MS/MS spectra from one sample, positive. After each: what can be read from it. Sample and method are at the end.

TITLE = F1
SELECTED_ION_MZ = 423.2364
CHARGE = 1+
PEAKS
423.2348=100.0 C21H36NaO7+ precursor
377.2308=56.5 C20H34NaO5+
359.2205=4.7 C20H32NaO4+
333.2027=3.8
81.0700=3.7 C6H9+
249.1457=3.6 C13H22NaO3+
379.2476=3.4 C20H36NaO5+
95.0856=3.3 C7H11+
153.0186=3.2 C7H5O4+
109.1012=2.9 C8H13+
93.0700=2.9 C7H9+
107.0855=2.9 C8H11+
179.1437=2.9 C12H19O+
105.0701=2.3 C8H9+
-> Tentative composition C21H36NaO7+. Confidence 0.89. Retention time: 10.6 min.

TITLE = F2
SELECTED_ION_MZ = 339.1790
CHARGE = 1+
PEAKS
339.1783=100.0 C16H28NaO6+ precursor
95.0857=28.1 C7H11+
81.0701=25.8 C6H9+
133.1013=20.6 C10H13+
275.2009=19.5
93.0700=19.0 C7H9+
105.0700=18.5 C8H9+
107.0857=18.5 C8H11+
91.0544=18.5 C7H7+
119.0857=17.2 C9H11+
109.1014=16.2 C8H13+
79.0545=14.9 C6H7+
145.1013=13.2 C11H13+
121.1014=12.4 C9H13+
-> Tentative composition C16H28NaO6+. This ion alone may not settle the call. Confidence 0.82. Retention time: 10.6 min.

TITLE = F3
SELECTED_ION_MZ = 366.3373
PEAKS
307.2631=100.0 C20H35O2+
366.3375=87.8 C23H44NO2+ precursor
81.0702=52.0 C6H9+
95.0857=46.4 C7H11+
109.1014=17.4 C8H13+
93.0701=10.7 C7H9+
79.0545=9.6 C6H7+
83.0858=8.8 C6H11+
123.1170=6.6 C9H15+
107.0857=6.5 C8H11+
121.1013=5.9 C9H13+
91.0544=4.4 C7H7+
119.0857=4.2 C9H11+
105.0701=3.9
-> A weak lead: FA 18:2 ester of choline, C23H44NO2, [M]+. Confidence 0.62. Retention time: 10.7 min.

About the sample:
Source given for the study: Solanum lycopersicum
Instrument: Q Exactive
Preparation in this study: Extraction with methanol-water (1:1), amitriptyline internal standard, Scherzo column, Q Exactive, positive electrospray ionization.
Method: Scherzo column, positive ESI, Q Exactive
Extract: methanol-water (1:1)
Material: soil
Data set: Tomato Endophyte Positive Mode
Repository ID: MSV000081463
